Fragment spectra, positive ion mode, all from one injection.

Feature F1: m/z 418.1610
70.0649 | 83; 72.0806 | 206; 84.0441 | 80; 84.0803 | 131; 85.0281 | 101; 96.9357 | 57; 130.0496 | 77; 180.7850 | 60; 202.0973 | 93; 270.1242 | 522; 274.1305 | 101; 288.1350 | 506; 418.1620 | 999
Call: Candidate ion formulas, none certain: C20H24N3O7+ (score 0.80, explains 89%). Top candidate: [M+H]+ of C20H23N3O7. Assuming C20H24N3O7+: main product ions: 270.1242 C15H16N3O2+, 202.0973 C11H12N3O+, 130.0496 C5H8NO3+, 85.0281 C4H5O2+, 84.0803 C5H10N+, 84.0441 C4H6NO+, 72.0806 C4H10N+, 70.0649 C4H8N+. Eluted at 2.3 min.

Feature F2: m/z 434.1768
72.0805 | 242 "C4H10N+"; 84.0442 | 181 "C4H6NO+"; 84.0805 | 74 "C5H10N+"; 86.0965 | 51 "C5H12N+"; 114.0548 | 465 "C5H8NO2+"; 118.0862 | 103 "C5H12NO2+"; 138.0916 | 53 "C8H12NO+"; 142.0498 | 999 "C6H8NO3+"; 156.1018 | 104 "C8H14NO2+"; 170.0448 | 266 "C7H8NO4+"; 184.0968 | 303 "C9H14NO3+"; 187.0707 | 57 "C7H11N2O4+"; 230.1018 | 62 "C10H16NO5+"; 247.1301 | 58
Call: Ion formula probably C17H28N3O10+. Confidence 0.51. Eluted at 2.1 min.

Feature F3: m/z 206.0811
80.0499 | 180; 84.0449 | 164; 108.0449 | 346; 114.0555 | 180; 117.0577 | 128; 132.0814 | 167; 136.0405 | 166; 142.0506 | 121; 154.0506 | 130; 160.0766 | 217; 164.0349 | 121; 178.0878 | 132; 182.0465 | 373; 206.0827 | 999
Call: Neutral losses: C3H6 to 164.0349, C2H2O3 to 132.0814. Low-mass fragments fit 84.0449 C4H6NO+, 80.0499 C5H6N+. Commonly read as 84.0449 (glutamate or glutamine fragment), though other structures fit. Eluted at 2.1 min.

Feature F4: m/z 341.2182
70.0647 | 107 "C4H8N+"; 84.0442 | 65 "C4H6NO+"; 84.0804 | 697 "C5H10N+"; 126.0910 | 401 "C7H12NO+"; 129.1018 | 179 "C6H13N2O+"; 139.0863 | 142 "C7H11N2O+"; 166.0860 | 170 "C9H12NO2+"; 195.1493 | 85 "C11H19N2O+"; 223.1442 | 999 "C12H19N2O2+"; 240.1708 | 470 "C12H22N3O2+"; 281.1976 | 150 "C14H25N4O2+"; 282.1818 | 781; 299.2084 | 434; 341.2186 | 178 "C16H29N4O4+ precursor"
Call: Ion formula probably C16H29N4O4+. Confidence 0.64. Eluted at 2.1 min.

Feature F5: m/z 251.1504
70.0648 | 48 "C4H8N+"; 81.0444 | 39; 82.0521 | 61; 86.0960 | 109 "C5H12N+"; 87.0439 | 52 "C4H7O2+"; 110.0710 | 666 "C5H8N3+"; 138.0524 | 196; 154.0473 | 999 "C5H6N4O2+•"; 165.1024 | 27; 166.0615 | 52 "C7H8N3O2+"; 178.1338 | 113 "C10H16N3+"; 205.0972 | 64 "C11H13N2O2+"; 223.1560 | 34; 251.1505 | 68 "C12H19N4O2+ precursor"
Call: Ion formula probably C12H19N4O2+. Confidence 0.54. Eluted at 2.1 min.

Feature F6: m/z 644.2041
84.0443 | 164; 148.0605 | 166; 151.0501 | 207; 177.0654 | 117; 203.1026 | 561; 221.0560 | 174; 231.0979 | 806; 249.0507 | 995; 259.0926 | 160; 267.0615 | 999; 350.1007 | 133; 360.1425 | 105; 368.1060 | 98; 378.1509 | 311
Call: Candidate ion formulas, none certain: C27H39N3O11PS+ (score 0.12, explains 97%); C32H35N3NaO8S+ (score 0.09, explains 97%). Low-mass fragments fit 148.0605 C5H10NO4+, 84.0443 C4H6NO+. Commonly read as 84.0443 (glutamate or glutamine fragment), though other structures fit. Eluted at 2.3 min.

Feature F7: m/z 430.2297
70.0649 | 40 "C4H8N+"; 84.0443 | 61 "C4H6NO+"; 84.0806 | 419 "C5H10N+"; 86.0599 | 61 "C4H8NO+"; 114.0547 | 50 "C5H8NO2+"; 126.0912 | 999 "C7H12NO+"; 129.0655 | 37; 147.0762 | 41 "C5H11N2O3+"; 189.1232 | 255 "C8H17N2O3+"; 195.1130 | 42 "C10H15N2O2+"; 255.1339 | 788 "C12H19N2O4+"; 299.1714 | 39; 300.1554 | 42 "C13H22N3O5+"; 317.1814 | 75 "C13H25N4O5+"
Call: Ion formula probably C18H32N5O7+. Confidence 0.51. Eluted at 2.0 min.

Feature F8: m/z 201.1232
60.0442 | 726 "C2H6NO+"; 70.0286 | 85 "C3H4NO+"; 72.0442 | 135 "C3H6NO+"; 84.0805 | 51 "C5H10N+"; 86.0963 | 999 "C5H12N+"; 87.0552 | 50 "C3H7N2O+"; 90.9474 | 42; 114.0916 | 82 "C6H12NO+"; 126.0916 | 58 "C7H12NO+"; 128.1067 | 126 "C7H14NO+"; 137.9646 | 52; 153.1019 | 68 "C8H13N2O+"; 156.1026 | 51 "C8H14NO2+"; 173.1281 | 64 "C8H17N2O2+"
Call: Likely formula C9H16N2O3 ([M+H]+, ion C9H17N2O3+). Class: Carboxylic acids and derivatives. Confidence 0.87. Eluted at 2.1 min.
Chance of each structure: CC(C)CC1N=C(O)C(CO)N=C1O as [M+H]+ 0.30 | Cyclo-(Ile-Ser), CCC(C)C1NC(=O)C(CO)NC1=O as [M+H]+ 0.14 | Serylleucine, CC(C)CC(NC(=O)C(N)CO)C(=O)O as [M+H-H2O]+ 0.05 | other 0.51

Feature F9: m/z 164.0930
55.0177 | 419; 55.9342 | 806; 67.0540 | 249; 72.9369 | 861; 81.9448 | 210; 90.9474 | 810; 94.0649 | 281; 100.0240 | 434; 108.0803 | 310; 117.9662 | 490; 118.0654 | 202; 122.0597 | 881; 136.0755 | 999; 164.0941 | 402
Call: Low-mass fragments fit 136.0755 C8H10NO+, 122.0597 C7H8NO+, 118.0654 C8H8N+, 108.0803 C7H10N+, 94.0649 C6H8N+. Commonly read as 136.0755 (tyrosine immonium), though other structures fit. Eluted at 2.2 min.

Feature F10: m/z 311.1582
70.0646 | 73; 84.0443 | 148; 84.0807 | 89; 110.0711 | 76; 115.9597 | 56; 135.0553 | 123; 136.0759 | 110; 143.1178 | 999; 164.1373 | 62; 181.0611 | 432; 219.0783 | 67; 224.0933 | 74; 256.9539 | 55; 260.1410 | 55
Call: Low-mass fragments fit 143.1178 C7H15N2O+, 110.0711 C5H8N3+, 84.0807 C5H10N+, 84.0443 C4H6NO+, 70.0646 C4H8N+. Eluted at 2.3 min.

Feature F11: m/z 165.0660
54.0340 | 112 "C3H4N+"; 56.0497 | 188 "C3H6N+"; 68.0497 | 36; 72.9372 | 25; 82.0654 | 41 "C5H8N+"; 91.0544 | 30; 92.0499 | 57 "C6H6N+"; 95.0495 | 57 "C6H7O+"; 95.0608 | 204 "C5H7N2+"; 109.0766 | 316 "C6H9N2+"; 119.0608 | 43 "C7H7N2+"; 123.0560 | 268 "C6H7N2O+"; 137.0718 | 999; 165.0670 | 127 "C8H9N2O2+ precursor"
Call: The ion is C8H9N2O2+. Confidence 1.00. Eluted at 2.1 min.

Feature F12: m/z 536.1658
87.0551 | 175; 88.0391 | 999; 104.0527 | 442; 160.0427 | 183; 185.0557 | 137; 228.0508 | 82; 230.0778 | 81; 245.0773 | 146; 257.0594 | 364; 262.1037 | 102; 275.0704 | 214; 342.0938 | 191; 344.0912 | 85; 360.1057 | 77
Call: Low-mass fragments fit 88.0391 C3H6NO2+, 87.0551 C3H7N2O+. Eluted at 2.1 min.

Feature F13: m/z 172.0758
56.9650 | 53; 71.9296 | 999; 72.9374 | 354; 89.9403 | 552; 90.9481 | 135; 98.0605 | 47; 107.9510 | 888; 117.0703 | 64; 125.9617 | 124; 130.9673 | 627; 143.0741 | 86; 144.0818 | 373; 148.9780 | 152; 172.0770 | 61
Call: The ion is C11H10NO+. This ion alone may not settle the call. Some main peaks are unassigned, so the spectrum may be mixed. Eluted at 2.1 min.

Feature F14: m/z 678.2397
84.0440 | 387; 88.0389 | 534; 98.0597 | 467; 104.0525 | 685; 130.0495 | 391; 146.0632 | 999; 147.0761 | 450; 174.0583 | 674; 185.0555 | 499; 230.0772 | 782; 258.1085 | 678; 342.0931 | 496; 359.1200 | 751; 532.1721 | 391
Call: Low-mass fragments fit 147.0761 C5H11N2O3+, 130.0495 C5H8NO3+, 98.0597 C5H8NO+, 88.0389 C3H6NO2+, 84.0440 C4H6NO+. Commonly read as 84.0440 (glutamate or glutamine fragment), though other structures fit. Eluted at 2.2 min.

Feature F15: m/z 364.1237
84.0441 | 273 "C4H6NO+"; 87.0437 | 411 "C4H7O2+"; 96.0444 | 220 "C5H6NO+"; 97.0280 | 393 "C5H5O2+"; 124.0390 | 227 "C6H6NO2+"; 149.1073 | 779; 156.0653 | 397 "C7H10NO3+"; 184.0606 | 506 "C8H10NO4+"; 194.0811 | 315 "C10H12NO3+"; 208.0607 | 352; 216.0869 | 315 "C9H14NO5+"; 235.1447 | 999; 240.0871 | 500 "C11H14NO5+"; 254.1027 | 348 "C12H16NO5+"
Call: Likely formula C14H21NO10 ([M+H]+, ion C14H22NO10+). Class: Carboxylic acids and derivatives. Confidence 0.95. Eluted at 2.1 min.

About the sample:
Sample origin: Amycolatopsis japonicum
Instrument: Orbitrap ID-X
Study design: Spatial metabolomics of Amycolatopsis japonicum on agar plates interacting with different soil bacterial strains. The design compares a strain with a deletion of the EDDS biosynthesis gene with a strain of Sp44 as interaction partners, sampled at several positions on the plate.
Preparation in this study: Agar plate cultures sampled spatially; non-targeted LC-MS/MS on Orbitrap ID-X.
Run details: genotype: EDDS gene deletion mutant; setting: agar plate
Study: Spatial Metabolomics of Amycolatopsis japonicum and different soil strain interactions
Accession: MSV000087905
